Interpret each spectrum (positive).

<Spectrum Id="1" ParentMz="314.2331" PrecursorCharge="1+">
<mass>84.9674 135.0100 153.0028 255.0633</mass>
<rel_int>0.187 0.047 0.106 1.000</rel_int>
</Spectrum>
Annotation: Tentative composition C17H32NO4+. A better scan would help confirm this. Much of the strong signal is not assigned to this ion. Elutes at 3.1 min.

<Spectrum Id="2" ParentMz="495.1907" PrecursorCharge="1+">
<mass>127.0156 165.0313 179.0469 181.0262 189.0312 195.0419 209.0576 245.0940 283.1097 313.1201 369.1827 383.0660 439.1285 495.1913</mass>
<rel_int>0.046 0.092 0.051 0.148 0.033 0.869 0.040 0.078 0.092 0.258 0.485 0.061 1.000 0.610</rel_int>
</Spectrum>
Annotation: Losses from the precursor: C4H8 to 439.1285. Formula candidates: C21H37O9P2+ (score 0.84, explains 100%). Top candidate: [M+H]+ of C21H36O9P2. Under C21H37O9P2+: peaks explained: 439.1285 C17H29O9P2+, 383.0660 C13H21O9P2+, 369.1827 C19H30O5P+, 313.1201 C15H22O5P+, 283.1097 C14H20O4P+, 245.0940 C11H18O4P+, 195.0419 C6H12O5P+, 181.0262 C5H10O5P+, 179.0469 C6H12O4P+, 165.0313 C5H10O4P+, 127.0156 C2H8O4P+. Elutes at 4.2 min.

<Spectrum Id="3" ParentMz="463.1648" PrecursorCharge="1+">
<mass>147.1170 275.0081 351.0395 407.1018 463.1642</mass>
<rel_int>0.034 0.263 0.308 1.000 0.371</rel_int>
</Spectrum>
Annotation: Losses from the precursor: C4H8 to 407.1018. Formula candidates: C20H33O8P2+ (score 0.34, explains 100%). Elutes at 4.1 min.

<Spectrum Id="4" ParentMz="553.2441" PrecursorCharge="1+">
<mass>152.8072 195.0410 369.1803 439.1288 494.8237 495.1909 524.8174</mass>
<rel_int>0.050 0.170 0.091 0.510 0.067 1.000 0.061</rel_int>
<ion>"" "C8H7N2O4+" "C21H25N2O4+" "C26H19N2O5+" "" "C30H27N2O5+" ""</ion>
</Spectrum>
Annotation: Tentative composition C32H33N4O5+. This ion alone may not settle the call. Elutes at 4.1 min.

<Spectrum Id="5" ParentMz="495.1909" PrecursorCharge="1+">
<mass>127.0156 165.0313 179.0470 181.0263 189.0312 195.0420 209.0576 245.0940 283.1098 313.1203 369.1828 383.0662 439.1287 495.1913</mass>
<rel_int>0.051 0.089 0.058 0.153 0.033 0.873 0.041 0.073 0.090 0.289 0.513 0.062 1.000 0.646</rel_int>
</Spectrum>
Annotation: Losses from the precursor: C4H8 to 439.1287. Formula candidates: C21H37O9P2+ (score 0.81, explains 100%). Top candidate: [M+H]+ of C21H36O9P2. Under C21H37O9P2+: assigned ions: 439.1287 C17H29O9P2+, 383.0662 C13H21O9P2+, 369.1828 C19H30O5P+, 313.1203 C15H22O5P+, 283.1098 C14H20O4P+, 245.0940 C11H18O4P+, 209.0576 C7H14O5P+, 195.0420 C6H12O5P+, 181.0263 C5H10O5P+, 179.0470 C6H12O4P+, 165.0313 C5H10O4P+, 127.0156 C2H8O4P+. Elutes at 3.9 min.

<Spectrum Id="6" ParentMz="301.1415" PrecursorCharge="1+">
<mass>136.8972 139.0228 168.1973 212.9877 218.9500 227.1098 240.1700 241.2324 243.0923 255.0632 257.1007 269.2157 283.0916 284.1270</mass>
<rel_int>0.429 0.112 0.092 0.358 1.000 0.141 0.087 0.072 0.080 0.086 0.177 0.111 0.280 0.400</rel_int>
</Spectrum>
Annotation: Tentative composition C16H22NaO4+. A better scan would help confirm this. Much of the strong signal is not assigned to this ion. Elutes at 2.9 min.

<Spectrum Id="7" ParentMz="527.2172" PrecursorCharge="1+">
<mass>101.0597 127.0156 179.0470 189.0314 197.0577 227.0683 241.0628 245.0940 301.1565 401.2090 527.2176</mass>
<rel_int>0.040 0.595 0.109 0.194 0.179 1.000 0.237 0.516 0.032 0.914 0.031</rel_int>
<ion>"C5H9O2+" "C2H8O4P+" "C6H12O4P+" "C7H10O4P+" "C6H14O5P+" "C7H16O6P+" "C11H14O4P+" "C11H18O4P+" "" "C20H34O6P+" "precursor"</ion>
</Spectrum>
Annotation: Ion C22H41O10P2+, likely [M+H]+ of C22H40O10P2; structure open. Elutes at 4.3 min.
Candidates for C22H40O10P2 [M+H]+, with the chance of each: COP(=O)(OC)OCC(CO)(CO)COP(=O)(OC)Oc1ccc(C(C)(C)C)cc1C(C)(C)C (in silico) 0.14; none of these 0.86

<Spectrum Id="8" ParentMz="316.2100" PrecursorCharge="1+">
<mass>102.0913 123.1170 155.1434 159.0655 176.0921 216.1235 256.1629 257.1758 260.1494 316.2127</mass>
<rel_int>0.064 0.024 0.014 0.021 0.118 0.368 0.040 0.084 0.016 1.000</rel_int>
<ion>"C5H12NO+" "C9H15+" "" "C7H11O4+" "C7H14NO4+" "C10H18NO4+" "" "C14H25O4+" "C12H22NO5+" "precursor"</ion>
</Spectrum>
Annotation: Ion C16H30NO5+, likely [M+H]+ of C16H29NO5; structure open. Elutes at 3.2 min.
Candidates for C16H29NO5 [M+H]+, with the chance of each: COC(=O)CCC(=O)OCCN1C(C)(C)CC(O)CC1(C)C 0.37; C=C(CC(=O)OC)OOCCN1C(C)(C)CC(O)CC1(C)C 0.17; none of these 0.46

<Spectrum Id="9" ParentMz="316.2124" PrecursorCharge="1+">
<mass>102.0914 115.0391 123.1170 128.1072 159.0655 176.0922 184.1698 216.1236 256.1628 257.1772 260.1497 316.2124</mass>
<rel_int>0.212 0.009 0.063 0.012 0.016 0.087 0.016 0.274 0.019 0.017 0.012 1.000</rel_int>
<ion>"C5H12NO+" "" "C9H15+" "C7H14NO+" "C7H11O4+" "C7H14NO4+" "C11H22NO+" "C10H18NO4+" "" "" "C12H22NO5+" "precursor"</ion>
</Spectrum>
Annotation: Ion C16H30NO5+, likely [M+H]+ of C16H29NO5; structure open. Elutes at 3.1 min.
Candidates for C16H29NO5 [M+H]+, with the chance of each: COC(=O)CCC(=O)OCCN1C(C)(C)CC(O)CC1(C)C 0.37; C=C(CC(=O)OC)OOCCN1C(C)(C)CC(O)CC1(C)C 0.17; none of these 0.46

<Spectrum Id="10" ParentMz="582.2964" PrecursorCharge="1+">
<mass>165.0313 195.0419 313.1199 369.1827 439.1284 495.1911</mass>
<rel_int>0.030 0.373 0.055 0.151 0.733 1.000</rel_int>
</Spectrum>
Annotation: Formula candidates: C26H50NO9P2+ (score 0.12, explains 100%). Elutes at 4.5 min.

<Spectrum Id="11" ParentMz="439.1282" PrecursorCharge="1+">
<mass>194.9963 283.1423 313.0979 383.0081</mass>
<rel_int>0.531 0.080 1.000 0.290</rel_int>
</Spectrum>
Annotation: Formula candidates: C18H23N4O7S+ (score 0.30, explains 75%). Elutes at 4.4 min.

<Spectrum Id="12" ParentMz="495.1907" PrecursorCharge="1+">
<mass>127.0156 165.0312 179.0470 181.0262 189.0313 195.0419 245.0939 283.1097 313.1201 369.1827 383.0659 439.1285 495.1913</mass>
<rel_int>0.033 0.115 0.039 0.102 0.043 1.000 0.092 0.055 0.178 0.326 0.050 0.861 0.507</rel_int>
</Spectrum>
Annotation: Losses from the precursor: C4H8 to 439.1285. Formula candidates: C21H37O9P2+ (score 0.84, explains 100%). Top candidate: [M+H]+ of C21H36O9P2. Under C21H37O9P2+: peaks explained: 439.1285 C17H29O9P2+, 383.0659 C13H21O9P2+, 369.1827 C19H30O5P+, 313.1201 C15H22O5P+, 283.1097 C14H20O4P+, 245.0939 C11H18O4P+, 195.0419 C6H12O5P+, 189.0313 C7H10O4P+, 181.0262 C5H10O5P+, 165.0312 C5H10O4P+. Elutes at 4.6 min.

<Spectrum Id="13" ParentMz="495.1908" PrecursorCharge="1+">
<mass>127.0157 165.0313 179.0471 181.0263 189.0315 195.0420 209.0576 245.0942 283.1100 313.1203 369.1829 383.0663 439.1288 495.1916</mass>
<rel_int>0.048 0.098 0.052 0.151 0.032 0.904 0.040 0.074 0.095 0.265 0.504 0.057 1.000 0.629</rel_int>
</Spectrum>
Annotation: Losses from the precursor: C4H8 to 439.1288. Formula candidates: C21H37O9P2+ (score 0.81, explains 100%). Top candidate: [M+H]+ of C21H36O9P2. Under C21H37O9P2+: peaks explained: 439.1288 C17H29O9P2+, 383.0663 C13H21O9P2+, 369.1829 C19H30O5P+, 313.1203 C15H22O5P+, 283.1100 C14H20O4P+, 245.0942 C11H18O4P+, 209.0576 C7H14O5P+, 195.0420 C6H12O5P+, 181.0263 C5H10O5P+, 179.0471 C6H12O4P+, 165.0313 C5H10O4P+, 127.0157 C2H8O4P+. Elutes at 4.1 min.

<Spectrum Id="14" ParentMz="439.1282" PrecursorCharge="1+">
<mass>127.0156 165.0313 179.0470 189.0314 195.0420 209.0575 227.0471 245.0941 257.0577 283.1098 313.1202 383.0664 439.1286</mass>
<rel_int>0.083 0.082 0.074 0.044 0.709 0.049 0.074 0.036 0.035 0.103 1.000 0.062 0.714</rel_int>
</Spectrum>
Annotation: Formula candidates: C17H29O9P2+ (score 0.54, explains 100%). Top candidate: [M+H]+ of C17H28O9P2. Under C17H29O9P2+: main product ions: 383.0664 C13H21O9P2+, 313.1202 C15H22O5P+, 283.1098 C14H20O4P+, 227.0471 C10H12O4P+, 209.0575 C7H14O5P+, 195.0420 C6H12O5P+, 189.0314 C7H10O4P+, 179.0470 C6H12O4P+, 165.0313 C5H10O4P+, 127.0156 C2H8O4P+. Elutes at 4.4 min.

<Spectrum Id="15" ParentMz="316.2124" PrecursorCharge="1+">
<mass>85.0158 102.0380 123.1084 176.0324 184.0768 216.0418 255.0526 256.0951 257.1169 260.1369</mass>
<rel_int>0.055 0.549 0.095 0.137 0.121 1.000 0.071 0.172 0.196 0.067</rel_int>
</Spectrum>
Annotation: Tentative composition C16H30NO5+. A better scan would help confirm this. Much of the strong signal is not assigned to this ion. Elutes at 3.1 min.

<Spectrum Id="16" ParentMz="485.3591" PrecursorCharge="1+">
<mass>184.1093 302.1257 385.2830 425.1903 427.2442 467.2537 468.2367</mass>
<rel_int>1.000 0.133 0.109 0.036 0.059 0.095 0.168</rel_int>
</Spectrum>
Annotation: Ion C26H49N2O6+, likely [M+H]+ of C26H48N2O6; structure open. A better scan would help confirm this. Elutes at 3.7 min.
Candidates for C26H48N2O6 [M+H]+, with the chance of each: CC1(C)CC(OC(=O)CCC(=O)OC2CC(C)(C)N(CCO)C(C)(C)C2)CC(C)(C)N1CCO 0.35; CCON1C(C)(C)CC(OC(=O)CCC(=O)OC2CC(C)(C)N(OCC)C(C)(C)C2)CC1(C)C 0.04; none of these 0.61

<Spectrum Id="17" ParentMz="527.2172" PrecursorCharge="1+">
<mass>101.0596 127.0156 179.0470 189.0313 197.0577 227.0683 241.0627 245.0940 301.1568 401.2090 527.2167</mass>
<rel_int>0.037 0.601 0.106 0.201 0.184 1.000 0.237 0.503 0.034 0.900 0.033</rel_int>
<ion>"" "C2H8O4P+" "C6H12O4P+" "C7H10O4P+" "C6H14O5P+" "C7H16O6P+" "C11H14O4P+" "C11H18O4P+" "" "C20H34O6P+" "precursor"</ion>
</Spectrum>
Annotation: Ion C22H41O10P2+, likely [M+H]+ of C22H40O10P2; structure open. Elutes at 4.0 min.
Candidates for C22H40O10P2 [M+H]+, with the chance of each: COP(=O)(OC)OCC(CO)(CO)COP(=O)(OC)Oc1ccc(C(C)(C)C)cc1C(C)(C)C (in silico) 0.14; none of these 0.86

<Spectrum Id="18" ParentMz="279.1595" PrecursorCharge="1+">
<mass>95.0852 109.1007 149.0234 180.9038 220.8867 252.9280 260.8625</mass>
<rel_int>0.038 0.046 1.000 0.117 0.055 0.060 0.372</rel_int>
<ion>"" "C8H13+" "C8H5O3+" "" "" "" ""</ion>
</Spectrum>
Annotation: Ion C16H23O4+, likely [M+H]+ of C16H22O4; structure open. Class: Benzene and substituted derivatives. Elutes at 3.3 min.
Candidates for C16H22O4 [M+H]+, with the chance of each: Dibutyl phthalate, CCCCOC(=O)c1ccccc1C(=O)OCCCC 0.30; MEHP, CCCCC(CC)COC(=O)c1ccccc1C(=O)O 0.11; Diisobutyl phthalate, CC(C)COC(=O)c1ccccc1C(=O)OCC(C)C 0.10; Octyl hydrogen phthalate, CCCCCCCCOC(=O)c1ccccc1C(=O)O 0.06; none of these 0.43

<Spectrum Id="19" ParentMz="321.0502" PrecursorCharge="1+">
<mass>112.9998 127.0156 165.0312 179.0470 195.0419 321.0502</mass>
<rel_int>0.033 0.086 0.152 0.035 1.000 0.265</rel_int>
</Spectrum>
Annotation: Formula candidates: C8H19O9P2+ (score 0.66, explains 100%); C14H15ClNaO5+ (score 0.09, explains 100%). Top candidate: [M+H]+ of C8H18O9P2. Under C8H19O9P2+: peaks explained: 195.0419 C6H12O5P+, 165.0312 C5H10O4P+, 127.0156 C2H8O4P+. Elutes at 2.6 min.

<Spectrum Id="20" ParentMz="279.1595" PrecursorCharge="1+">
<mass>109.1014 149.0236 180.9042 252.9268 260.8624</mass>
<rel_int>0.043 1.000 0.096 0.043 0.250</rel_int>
<ion>"C8H13+" "C8H5O3+" "" "" ""</ion>
</Spectrum>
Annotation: Ion C16H23O4+, likely [M+H]+ of C16H22O4; structure open. Class: Benzene and substituted derivatives. Elutes at 3.1 min.
Candidates for C16H22O4 [M+H]+, with the chance of each: Dibutyl phthalate, CCCCOC(=O)c1ccccc1C(=O)OCCCC 0.30; MEHP, CCCCC(CC)COC(=O)c1ccccc1C(=O)O 0.11; Diisobutyl phthalate, CC(C)COC(=O)c1ccccc1C(=O)OCC(C)C 0.10; Octyl hydrogen phthalate, CCCCCCCCOC(=O)c1ccccc1C(=O)O 0.06; none of these 0.43

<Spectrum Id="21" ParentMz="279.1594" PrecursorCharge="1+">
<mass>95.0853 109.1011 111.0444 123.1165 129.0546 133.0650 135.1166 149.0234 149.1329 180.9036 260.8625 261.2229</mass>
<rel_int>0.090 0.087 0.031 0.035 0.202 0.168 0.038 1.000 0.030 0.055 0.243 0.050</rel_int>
<ion>"C7H11+" "C8H13+" "" "" "C6H9O3+" "C9H9O+" "" "C8H5O3+" "" "" "" ""</ion>
</Spectrum>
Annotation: Ion C16H23O4+, likely [M+H]+ of C16H22O4; structure open. Class: Benzene and substituted derivatives. Elutes at 3.9 min.
Candidates for C16H22O4 [M+H]+, with the chance of each: Dibutyl phthalate, CCCCOC(=O)c1ccccc1C(=O)OCCCC 0.12; Diisobutyl phthalate, CC(C)COC(=O)c1ccccc1C(=O)OCC(C)C 0.03; none of these 0.85

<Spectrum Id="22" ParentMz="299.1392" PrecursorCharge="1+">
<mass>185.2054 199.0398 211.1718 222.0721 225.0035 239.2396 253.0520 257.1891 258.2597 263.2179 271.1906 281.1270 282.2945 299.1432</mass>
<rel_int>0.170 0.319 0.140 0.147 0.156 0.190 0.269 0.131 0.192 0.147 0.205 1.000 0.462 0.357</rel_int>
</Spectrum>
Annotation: Tentative composition C17H19N2O3+. A better scan would help confirm this. Much of the strong signal is not assigned to this ion. Elutes at 3.1 min.

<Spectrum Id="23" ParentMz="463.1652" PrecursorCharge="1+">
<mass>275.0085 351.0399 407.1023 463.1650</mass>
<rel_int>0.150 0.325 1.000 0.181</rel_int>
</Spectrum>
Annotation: Losses from the precursor: C4H8 to 407.1023. Formula candidates: C20H33O8P2+ (score 0.15, explains 100%). Elutes at 4.4 min.

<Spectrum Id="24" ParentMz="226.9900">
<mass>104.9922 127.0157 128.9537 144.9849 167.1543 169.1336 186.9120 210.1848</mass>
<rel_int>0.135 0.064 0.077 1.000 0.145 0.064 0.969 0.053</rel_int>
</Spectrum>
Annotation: Reads as inorganic or metal-containing ion. Elutes at 2.9 min.

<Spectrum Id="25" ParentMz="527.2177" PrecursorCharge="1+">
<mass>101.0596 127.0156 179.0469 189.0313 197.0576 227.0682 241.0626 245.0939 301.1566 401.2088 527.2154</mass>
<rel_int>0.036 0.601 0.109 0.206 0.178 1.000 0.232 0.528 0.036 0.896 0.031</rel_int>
<ion>"" "C2H8O4P+" "C6H12O4P+" "C7H10O4P+" "C6H14O5P+" "C7H16O6P+" "C11H14O4P+" "C11H18O4P+" "" "C20H34O6P+" "precursor"</ion>
</Spectrum>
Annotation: Ion C22H41O10P2+, likely [M+H]+ of C22H40O10P2; structure open. Elutes at 3.8 min.
Candidates for C22H40O10P2 [M+H]+, with the chance of each: COP(=O)(OC)OCC(CO)(CO)COP(=O)(OC)Oc1ccc(C(C)(C)C)cc1C(C)(C)C (in silico) 0.14; none of these 0.86

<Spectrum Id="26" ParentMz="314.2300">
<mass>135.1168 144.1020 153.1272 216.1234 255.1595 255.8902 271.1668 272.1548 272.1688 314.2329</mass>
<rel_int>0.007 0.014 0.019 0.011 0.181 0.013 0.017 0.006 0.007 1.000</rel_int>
<ion>"" "C7H14NO2+" "C10H17O+" "C10H18NO4+" "C14H23O4+" "" "" "" "" "precursor"</ion>
</Spectrum>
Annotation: Tentative composition C17H32NO4+. Elutes at 3.3 min.

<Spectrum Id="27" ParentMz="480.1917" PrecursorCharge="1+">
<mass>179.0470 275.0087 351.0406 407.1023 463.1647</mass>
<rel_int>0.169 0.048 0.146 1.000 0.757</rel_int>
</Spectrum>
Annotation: Losses from the precursor: NH3 to 463.1647. Elutes at 4.5 min.

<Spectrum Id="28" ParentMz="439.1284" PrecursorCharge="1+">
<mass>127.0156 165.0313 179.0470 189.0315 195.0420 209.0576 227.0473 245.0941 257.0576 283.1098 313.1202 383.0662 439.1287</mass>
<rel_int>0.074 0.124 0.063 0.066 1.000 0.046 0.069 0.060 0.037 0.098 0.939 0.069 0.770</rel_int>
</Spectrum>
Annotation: Formula candidates: C17H29O9P2+ (score 0.43, explains 100%). Elutes at 4.5 min.

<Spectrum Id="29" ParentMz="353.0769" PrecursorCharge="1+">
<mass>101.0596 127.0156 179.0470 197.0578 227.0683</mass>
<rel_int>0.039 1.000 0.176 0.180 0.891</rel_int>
<ion>"" "C2H8O4P+" "C6H12O4P+" "C6H14O5P+" "C7H16O6P+"</ion>
</Spectrum>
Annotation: Ion C9H23O10P2+, likely [M+H]+ of C9H22O10P2; structure open. Elutes at 2.6 min.
Candidates for C9H22O10P2 [M+H]+, with the chance of each: COP(=O)(OC)OCC(CO)(CO)COP(=O)(OC)OC (in silico) 0.18; none of these 0.82

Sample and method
Organism: Homo sapiens
Instrument: LTQ Velos ETD
Study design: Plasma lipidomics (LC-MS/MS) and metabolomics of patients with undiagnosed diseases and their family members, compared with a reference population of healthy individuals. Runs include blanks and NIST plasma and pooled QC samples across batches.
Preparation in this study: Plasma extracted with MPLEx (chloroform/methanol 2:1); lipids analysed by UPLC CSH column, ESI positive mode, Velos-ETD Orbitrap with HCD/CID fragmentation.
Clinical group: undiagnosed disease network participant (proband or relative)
Material: blood plasma
Method: LC-MS/MS lipidomics, positive mode
Data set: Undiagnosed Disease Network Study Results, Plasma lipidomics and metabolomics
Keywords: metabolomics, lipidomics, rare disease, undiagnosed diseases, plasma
